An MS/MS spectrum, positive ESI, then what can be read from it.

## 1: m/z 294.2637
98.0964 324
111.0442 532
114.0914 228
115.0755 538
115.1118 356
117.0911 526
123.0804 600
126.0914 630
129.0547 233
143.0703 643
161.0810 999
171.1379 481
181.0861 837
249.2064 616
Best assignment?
Tentative composition C15H36NO4+. A better scan would help confirm this. tR 8.1 min.

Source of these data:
Source given for the study: environmental samples
MS platform: Q Exactive
Study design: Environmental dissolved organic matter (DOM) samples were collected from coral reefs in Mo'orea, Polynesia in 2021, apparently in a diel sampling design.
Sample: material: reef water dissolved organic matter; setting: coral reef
Project: Moorea2021 Diel PearlJam Recharge
Tags: Coral reefs, DOM
